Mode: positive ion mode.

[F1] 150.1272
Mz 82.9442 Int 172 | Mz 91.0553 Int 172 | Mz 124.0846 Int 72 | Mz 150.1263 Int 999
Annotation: Best ion formula, uncertain: C10H16N+. RT = 12.4 min

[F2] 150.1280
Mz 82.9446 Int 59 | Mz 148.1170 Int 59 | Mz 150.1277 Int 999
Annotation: Best ion formula, uncertain: C10H16N+. This scan alone may not settle the call. RT = 12.5 min

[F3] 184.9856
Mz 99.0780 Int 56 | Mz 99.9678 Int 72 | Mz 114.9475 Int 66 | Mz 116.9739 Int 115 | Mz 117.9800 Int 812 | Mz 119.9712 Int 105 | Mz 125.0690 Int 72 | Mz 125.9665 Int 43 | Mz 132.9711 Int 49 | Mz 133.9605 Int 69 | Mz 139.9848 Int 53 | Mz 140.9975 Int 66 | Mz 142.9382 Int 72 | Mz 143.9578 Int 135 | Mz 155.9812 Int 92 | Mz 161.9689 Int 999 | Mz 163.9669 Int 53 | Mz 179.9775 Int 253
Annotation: Reads as inorganic or metal-containing ion. Estimated probability 0.80. RT = 12.5 min

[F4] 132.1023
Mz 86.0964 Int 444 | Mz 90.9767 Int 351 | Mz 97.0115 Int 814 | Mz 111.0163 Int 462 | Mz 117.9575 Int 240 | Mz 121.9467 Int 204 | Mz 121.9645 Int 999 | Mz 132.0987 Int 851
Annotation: Losses from the precursor: CH2O2 to 86.0964. By mass alone: 86.0964 C5H12N+. Often a marker: 86.0964 (leucine or isoleucine immonium); isomers are possible. RT = 12.7 min

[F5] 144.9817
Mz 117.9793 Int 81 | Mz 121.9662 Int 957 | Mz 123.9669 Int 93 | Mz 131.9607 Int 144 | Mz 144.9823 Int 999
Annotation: Reads as inorganic or metal-containing ion. Estimated probability 0.80. RT = 12.8 min

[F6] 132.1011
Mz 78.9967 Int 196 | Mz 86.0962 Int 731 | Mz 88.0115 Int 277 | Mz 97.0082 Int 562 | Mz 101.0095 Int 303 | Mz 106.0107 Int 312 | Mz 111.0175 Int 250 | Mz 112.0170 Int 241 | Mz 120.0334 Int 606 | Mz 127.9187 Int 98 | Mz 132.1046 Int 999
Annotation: Losses from the precursor: CH2O2 to 86.0962. By mass alone: 86.0962 C5H12N+. Often a marker: 86.0962 (leucine or isoleucine immonium); isomers are possible. RT = 12.8 min

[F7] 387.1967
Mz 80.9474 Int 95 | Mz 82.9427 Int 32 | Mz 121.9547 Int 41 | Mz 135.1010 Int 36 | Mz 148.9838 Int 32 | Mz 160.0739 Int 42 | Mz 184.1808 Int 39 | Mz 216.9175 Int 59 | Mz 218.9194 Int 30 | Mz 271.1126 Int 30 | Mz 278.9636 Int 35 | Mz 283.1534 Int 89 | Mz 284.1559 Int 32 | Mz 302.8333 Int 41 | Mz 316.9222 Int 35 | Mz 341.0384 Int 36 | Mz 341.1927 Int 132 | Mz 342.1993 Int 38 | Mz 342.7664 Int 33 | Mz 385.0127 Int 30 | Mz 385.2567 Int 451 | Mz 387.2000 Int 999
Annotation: Losses from the precursor: CH2O2 to 341.1927. By mass alone: 135.1010 C6H15O3+. RT = 12.8 min

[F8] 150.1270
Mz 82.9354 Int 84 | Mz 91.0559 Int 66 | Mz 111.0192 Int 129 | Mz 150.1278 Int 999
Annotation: Composition C10H16N+; not identified further. This scan alone may not settle the call. RT = 13.0 min

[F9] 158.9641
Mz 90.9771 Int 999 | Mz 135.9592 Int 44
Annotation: Likely salt cluster ion: C2H2O4Na3+. This scan alone may not settle the call. Estimated probability 0.88. RT = 13.0 min

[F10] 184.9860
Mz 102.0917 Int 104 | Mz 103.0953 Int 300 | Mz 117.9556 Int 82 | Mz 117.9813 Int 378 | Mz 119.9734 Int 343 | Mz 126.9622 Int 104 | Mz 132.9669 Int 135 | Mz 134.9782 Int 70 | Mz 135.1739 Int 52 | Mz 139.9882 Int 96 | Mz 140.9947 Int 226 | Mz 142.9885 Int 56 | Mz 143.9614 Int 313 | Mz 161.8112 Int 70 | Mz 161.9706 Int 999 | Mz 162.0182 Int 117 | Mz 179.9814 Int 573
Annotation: Reads as inorganic or metal-containing ion. Estimated probability 0.80. RT = 13.1 min

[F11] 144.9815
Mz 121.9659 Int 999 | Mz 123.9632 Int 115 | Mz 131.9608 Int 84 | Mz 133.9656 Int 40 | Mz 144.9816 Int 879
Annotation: Reads as inorganic or metal-containing ion. Estimated probability 0.80. RT = 13.3 min

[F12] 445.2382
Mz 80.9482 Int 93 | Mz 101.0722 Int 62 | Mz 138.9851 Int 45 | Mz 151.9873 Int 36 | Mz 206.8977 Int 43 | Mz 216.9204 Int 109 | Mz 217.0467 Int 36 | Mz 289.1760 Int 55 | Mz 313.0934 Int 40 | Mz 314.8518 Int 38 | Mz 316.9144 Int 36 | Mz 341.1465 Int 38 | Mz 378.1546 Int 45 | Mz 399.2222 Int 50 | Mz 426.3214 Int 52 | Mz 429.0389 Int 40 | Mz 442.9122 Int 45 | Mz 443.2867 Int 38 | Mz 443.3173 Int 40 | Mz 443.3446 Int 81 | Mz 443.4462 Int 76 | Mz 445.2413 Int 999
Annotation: By mass alone: 101.0722 C4H9N2O+. RT = 13.3 min

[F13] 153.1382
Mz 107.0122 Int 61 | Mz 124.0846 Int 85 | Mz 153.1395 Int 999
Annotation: Best ion formula, uncertain: C9H17N2+. This scan alone may not settle the call. RT = 13.3 min

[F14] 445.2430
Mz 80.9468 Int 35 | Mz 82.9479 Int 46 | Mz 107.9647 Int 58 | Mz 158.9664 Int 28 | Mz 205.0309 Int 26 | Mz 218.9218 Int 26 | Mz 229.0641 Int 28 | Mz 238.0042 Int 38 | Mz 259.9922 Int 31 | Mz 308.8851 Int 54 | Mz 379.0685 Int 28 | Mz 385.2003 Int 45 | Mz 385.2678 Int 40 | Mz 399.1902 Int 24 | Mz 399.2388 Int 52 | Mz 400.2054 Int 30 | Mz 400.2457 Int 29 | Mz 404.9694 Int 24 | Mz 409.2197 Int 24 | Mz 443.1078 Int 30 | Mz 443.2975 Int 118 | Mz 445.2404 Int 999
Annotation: Losses from the precursor: 2 H2O to 409.2197, CH2O2 to 399.2388. RT = 13.3 min

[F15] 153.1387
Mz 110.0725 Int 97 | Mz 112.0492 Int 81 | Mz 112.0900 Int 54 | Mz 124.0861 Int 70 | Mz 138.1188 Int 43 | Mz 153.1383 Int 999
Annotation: Best ion formula, uncertain: C9H17N2+. This scan alone may not settle the call. RT = 13.4 min

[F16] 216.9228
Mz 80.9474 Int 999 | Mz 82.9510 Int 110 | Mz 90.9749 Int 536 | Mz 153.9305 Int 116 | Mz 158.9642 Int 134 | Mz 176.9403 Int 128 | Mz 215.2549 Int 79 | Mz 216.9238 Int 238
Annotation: Likely salt cluster ion: C2H2O4ClNa4+. Estimated probability 0.97. RT = 13.4 min

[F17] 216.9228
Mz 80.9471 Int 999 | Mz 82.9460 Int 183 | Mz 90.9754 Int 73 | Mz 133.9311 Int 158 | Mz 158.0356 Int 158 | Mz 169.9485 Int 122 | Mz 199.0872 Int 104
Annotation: Likely salt cluster ion: C2O2ClF3Na3+. This scan alone may not settle the call. Estimated probability 0.95. RT = 13.5 min

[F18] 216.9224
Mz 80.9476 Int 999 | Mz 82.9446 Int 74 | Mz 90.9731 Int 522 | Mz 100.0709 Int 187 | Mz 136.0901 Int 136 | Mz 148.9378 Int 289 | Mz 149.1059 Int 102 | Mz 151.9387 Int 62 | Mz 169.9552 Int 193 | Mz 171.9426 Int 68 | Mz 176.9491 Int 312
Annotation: Likely salt cluster ion: C2O2ClF3Na3+. Estimated probability 0.97. RT = 13.5 min

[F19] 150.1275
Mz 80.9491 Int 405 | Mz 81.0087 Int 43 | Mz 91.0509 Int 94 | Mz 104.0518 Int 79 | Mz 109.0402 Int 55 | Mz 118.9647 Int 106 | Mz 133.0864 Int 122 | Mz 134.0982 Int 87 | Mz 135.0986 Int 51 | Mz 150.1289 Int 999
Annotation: Best ion formula, uncertain: C10H16N+. RT = 13.5 min

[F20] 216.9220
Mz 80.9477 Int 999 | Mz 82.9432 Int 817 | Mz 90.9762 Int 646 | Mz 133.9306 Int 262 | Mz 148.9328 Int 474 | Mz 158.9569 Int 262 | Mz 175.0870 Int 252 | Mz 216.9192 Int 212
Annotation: Likely salt cluster ion: C2O2ClF3Na3+. Estimated probability 0.97. RT = 13.5 min

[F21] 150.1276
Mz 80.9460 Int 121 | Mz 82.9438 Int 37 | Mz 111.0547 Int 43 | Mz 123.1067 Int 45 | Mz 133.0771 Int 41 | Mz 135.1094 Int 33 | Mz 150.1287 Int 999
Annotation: Best ion formula, uncertain: C10H16N+. This scan alone may not settle the call. RT = 13.6 min

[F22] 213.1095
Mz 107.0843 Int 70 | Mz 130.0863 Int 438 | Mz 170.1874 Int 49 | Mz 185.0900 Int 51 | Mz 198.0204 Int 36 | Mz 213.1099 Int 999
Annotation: Unknown. RT = 13.6 min

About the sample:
Source: Mus musculus
MS platform: Bruker impact HD (Q-TOF)
Preparation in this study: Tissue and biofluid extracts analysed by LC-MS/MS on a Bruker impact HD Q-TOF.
Treatment: saline (vehicle control)
Time: embryonic day 17.5
Project: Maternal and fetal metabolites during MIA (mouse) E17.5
